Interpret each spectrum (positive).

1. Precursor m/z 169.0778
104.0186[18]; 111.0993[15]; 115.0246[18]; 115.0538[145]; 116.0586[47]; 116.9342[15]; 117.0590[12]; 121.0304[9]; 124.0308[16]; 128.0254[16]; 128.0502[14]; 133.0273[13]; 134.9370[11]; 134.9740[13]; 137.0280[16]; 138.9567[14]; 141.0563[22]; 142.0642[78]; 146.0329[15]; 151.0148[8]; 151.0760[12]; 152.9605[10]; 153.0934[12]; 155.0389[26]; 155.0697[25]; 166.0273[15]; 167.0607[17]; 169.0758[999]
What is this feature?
Ion C11H9N2+, likely [M+H]+ of C11H8N2; structure open. RT 3.0 min.
Assigned peaks: m/z 115.0538 C9H7+ (loss of C2H2N2); m/z 128.0502 C9H6N+ (loss of C2H3N); m/z 142.0642 C10H8N+ (loss of HCN); m/z 169.0758 C11H9N2+ (precursor)

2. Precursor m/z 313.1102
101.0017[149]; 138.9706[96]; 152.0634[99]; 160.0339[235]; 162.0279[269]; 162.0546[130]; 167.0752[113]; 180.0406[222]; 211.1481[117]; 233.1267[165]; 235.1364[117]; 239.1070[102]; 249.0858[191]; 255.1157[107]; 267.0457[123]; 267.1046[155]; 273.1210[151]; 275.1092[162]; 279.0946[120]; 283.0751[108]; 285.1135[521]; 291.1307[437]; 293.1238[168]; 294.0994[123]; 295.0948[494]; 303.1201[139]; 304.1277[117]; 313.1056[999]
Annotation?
Best ion formula, uncertain: C18H17O5+. Some main peaks are unassigned, so the spectrum may be mixed. RT 3.1 min.

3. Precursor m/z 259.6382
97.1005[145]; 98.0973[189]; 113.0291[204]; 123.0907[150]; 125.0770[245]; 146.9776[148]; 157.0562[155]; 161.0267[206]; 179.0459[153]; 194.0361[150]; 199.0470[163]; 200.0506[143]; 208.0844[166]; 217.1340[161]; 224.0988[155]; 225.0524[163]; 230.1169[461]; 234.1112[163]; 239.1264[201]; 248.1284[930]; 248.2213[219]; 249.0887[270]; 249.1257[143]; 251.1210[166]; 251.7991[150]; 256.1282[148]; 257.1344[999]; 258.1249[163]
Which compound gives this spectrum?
No formula scored well. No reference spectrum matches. RT 3.4 min.

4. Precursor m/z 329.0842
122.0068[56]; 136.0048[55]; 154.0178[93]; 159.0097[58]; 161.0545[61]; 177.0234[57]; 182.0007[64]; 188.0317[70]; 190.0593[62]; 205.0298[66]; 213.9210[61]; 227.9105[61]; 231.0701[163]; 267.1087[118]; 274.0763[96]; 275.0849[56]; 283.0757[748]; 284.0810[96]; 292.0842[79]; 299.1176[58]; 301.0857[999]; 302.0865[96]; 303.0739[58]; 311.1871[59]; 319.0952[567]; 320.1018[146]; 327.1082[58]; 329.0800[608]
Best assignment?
Precursor loses CO to 301.0857, CH2O2 to 283.0757. No formula scored well. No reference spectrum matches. RT 3.6 min.

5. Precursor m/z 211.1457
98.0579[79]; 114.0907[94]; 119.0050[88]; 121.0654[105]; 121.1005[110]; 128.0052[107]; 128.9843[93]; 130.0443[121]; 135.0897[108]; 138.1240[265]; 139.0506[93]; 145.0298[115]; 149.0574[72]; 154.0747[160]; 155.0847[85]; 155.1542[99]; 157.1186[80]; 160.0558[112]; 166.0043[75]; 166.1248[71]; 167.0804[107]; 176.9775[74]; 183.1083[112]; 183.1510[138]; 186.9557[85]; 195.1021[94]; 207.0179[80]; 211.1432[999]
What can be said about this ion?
Best ion formula, uncertain: C11H19N2O2+. RT 3.7 min.

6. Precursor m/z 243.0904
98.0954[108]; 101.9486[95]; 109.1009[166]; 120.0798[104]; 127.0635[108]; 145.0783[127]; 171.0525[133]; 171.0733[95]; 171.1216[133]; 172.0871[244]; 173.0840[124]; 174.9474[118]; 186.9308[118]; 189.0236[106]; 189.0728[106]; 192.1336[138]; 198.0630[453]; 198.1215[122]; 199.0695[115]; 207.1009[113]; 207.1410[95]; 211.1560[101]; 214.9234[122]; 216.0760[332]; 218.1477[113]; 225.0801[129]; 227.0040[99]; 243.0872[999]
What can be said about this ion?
Best ion formula, uncertain: C12H11N4O2+. Some main peaks are unassigned, so the spectrum may be mixed. RT 4.3 min.

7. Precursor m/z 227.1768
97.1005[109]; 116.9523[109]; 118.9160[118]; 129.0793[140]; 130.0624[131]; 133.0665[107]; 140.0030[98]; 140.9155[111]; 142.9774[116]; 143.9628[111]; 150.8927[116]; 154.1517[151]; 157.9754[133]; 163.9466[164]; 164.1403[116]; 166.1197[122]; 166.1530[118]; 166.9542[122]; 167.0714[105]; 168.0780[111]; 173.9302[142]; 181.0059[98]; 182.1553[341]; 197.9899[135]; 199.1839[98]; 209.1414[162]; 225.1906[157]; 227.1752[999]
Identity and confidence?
Best ion formula, uncertain: C12H23N2O2+. This scan alone may not settle the call. Some main peaks are unassigned, so the spectrum may be mixed. RT 4.5 min.

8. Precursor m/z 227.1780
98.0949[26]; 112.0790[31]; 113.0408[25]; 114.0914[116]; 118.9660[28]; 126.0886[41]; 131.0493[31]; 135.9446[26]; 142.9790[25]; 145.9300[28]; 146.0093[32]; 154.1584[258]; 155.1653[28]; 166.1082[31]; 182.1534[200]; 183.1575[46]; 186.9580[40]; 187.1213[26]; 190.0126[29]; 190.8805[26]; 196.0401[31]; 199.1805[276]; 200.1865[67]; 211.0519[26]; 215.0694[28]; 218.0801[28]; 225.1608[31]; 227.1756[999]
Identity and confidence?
Ion C12H23N2O2+, likely [M+H]+ of C12H22N2O2; structure open. Class: Carboxylic acids and derivatives. This scan alone may not settle the call. RT 4.6 min.
Assigned peaks: m/z 98.0949 C6H12N+; m/z 114.0914 C6H12NO+; m/z 154.1584 C10H20N+ (loss of C2H3NO2); m/z 182.1534 C11H20NO+ (loss of CH3NO); m/z 199.1805 C11H23N2O+ (loss of CO); m/z 227.1756 C12H23N2O2+ (precursor)
Candidates for C12H22N2O2 [M+H]+, with the chance of each: 44% Cyclo(L-leucyl-leucyl), CC(C)CC1NC(=O)C(CC(C)C)NC1=O; 5% Cyclo-(Leu-Ile), CCC(C)C1N=C(O)C(CC(C)C)N=C1O; 4% cyclo(L-isoleucyl-isoleucyl), CCC(C)C1NC(=O)C(C(C)CC)NC1=O; 47% other

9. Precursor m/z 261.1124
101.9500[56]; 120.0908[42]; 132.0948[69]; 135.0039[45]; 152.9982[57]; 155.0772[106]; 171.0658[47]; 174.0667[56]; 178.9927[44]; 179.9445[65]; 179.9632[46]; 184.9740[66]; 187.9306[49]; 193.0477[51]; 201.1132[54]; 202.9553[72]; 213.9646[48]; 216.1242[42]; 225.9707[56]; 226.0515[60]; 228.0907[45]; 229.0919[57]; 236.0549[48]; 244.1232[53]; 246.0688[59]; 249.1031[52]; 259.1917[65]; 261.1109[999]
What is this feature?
Precursor loses C5H8 to 193.0477, C2H8NO4P to 120.0908. No formula scored well. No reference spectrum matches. RT 5.8 min.

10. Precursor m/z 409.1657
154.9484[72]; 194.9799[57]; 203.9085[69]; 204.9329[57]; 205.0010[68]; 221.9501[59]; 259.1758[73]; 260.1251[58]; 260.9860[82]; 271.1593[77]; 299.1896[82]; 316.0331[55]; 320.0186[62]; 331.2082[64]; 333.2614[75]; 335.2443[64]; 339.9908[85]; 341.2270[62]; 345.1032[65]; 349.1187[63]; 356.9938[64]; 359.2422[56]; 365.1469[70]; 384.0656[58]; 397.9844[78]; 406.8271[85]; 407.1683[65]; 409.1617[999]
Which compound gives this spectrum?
Best ion formula, uncertain: C22H26NaO6+. Another ion of the same compound would help confirm this. RT 7.2 min.

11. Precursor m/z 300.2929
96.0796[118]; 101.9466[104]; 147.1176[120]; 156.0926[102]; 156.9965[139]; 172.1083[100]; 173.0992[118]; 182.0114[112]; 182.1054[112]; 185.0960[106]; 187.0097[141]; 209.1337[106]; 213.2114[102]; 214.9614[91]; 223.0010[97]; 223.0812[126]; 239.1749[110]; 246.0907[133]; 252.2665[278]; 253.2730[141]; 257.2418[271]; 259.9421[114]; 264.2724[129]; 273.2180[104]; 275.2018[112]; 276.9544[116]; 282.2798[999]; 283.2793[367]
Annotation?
Best ion formula, uncertain: C18H38NO2+. Some main peaks are unassigned, so the spectrum may be mixed. RT 8.5 min.

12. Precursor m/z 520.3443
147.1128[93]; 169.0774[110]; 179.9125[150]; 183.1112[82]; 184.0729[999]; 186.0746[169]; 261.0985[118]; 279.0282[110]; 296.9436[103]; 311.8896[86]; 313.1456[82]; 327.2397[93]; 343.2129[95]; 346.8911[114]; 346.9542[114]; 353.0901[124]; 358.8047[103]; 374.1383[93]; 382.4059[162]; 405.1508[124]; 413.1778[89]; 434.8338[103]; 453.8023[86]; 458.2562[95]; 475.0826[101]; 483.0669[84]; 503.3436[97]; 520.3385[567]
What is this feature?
The ion is C26H51NO7P+. This scan alone may not settle the call. RT 8.7 min.

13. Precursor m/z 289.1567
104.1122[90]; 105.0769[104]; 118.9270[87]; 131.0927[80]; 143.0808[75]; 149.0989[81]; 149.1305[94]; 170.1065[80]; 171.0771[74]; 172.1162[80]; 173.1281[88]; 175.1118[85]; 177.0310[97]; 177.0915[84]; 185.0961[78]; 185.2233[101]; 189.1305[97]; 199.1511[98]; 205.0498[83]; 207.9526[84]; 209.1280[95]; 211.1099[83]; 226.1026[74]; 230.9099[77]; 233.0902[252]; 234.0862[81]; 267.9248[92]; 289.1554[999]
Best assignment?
Best ion formula, uncertain: C12H27NaO4P+. This scan alone may not settle the call. RT 8.9 min.

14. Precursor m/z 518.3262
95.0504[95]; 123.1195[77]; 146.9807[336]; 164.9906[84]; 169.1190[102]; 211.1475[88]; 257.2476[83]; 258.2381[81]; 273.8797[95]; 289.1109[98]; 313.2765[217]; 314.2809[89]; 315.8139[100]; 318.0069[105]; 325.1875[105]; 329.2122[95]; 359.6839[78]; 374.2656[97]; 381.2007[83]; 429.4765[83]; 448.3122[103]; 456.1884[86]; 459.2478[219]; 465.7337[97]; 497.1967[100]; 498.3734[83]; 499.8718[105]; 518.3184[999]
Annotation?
Tentatively the lipid LPC 16:0 (C24H50NO7P, [M+Na]+). This scan alone may not settle the call. RT 9.0 min.
Assigned peaks: m/z 95.0504 C6H7O+; m/z 146.9807 C2H5NaO4P+; m/z 164.9906 C2H7NaO5P+; m/z 169.1190 C8H18NaO2+; m/z 257.2476 C16H33O2+; m/z 325.1875 C16H31NaO3P+; m/z 329.2122 C21H29O3+; m/z 448.3122 C21H48NNaO5P+ (loss of C3H2O2); m/z 459.2478 C21H41NaO7P+ (loss of C3H9N); m/z 518.3184 C24H50NNaO7P+ (precursor)

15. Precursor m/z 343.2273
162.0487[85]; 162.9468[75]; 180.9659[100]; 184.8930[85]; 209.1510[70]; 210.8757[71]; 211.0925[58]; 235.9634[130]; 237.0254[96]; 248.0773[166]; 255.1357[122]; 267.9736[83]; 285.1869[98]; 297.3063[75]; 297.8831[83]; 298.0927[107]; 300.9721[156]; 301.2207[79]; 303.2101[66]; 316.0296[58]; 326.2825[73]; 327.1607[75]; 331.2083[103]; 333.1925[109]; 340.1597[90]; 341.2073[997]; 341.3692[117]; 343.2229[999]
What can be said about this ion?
Best ion formula, uncertain: C20H32NaO3+. This scan alone may not settle the call. RT 9.1 min.

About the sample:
Source: Veillonella oral taxon 158
Instrument: maXis
Sample: material: biofilm extract
Study: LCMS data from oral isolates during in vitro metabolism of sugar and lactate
